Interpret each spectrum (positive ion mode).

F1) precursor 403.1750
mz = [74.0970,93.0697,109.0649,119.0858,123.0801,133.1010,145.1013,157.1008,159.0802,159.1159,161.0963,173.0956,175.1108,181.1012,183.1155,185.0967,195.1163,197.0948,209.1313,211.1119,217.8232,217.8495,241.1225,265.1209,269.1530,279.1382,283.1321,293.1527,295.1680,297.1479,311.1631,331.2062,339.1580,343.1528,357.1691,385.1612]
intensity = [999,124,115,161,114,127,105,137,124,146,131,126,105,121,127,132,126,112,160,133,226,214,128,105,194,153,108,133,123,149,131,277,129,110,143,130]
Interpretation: The ion is C22H27O7+. RT 5.7 min.

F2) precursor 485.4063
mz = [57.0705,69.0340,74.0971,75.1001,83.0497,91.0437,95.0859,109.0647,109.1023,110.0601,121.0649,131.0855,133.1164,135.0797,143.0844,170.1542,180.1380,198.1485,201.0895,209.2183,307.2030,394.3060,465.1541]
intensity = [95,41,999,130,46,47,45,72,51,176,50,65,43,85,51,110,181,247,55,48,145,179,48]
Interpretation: Ranked ion formulas (unconfirmed): C26H53N4O4+ (56% of fragment height). Fragments with one fitting formula: 170.1542 C10H20NO+, 131.0855 C10H11+, 110.0601 C6H8NO+, 109.0647 C7H9O+, 74.0971 C4H12N+, 57.0705 C4H9+. RT 5.6 min.

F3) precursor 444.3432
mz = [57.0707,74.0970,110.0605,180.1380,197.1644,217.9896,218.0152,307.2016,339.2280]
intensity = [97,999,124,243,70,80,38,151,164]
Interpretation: Ranked ion formulas (unconfirmed): C23H46N3O5+ (35% of fragment height). Fragments with one fitting formula: 110.0605 C6H8NO+, 74.0970 C4H12N+. RT 5.7 min.

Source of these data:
Source given for the study: environmental samples
MS platform: Q Exactive
Sample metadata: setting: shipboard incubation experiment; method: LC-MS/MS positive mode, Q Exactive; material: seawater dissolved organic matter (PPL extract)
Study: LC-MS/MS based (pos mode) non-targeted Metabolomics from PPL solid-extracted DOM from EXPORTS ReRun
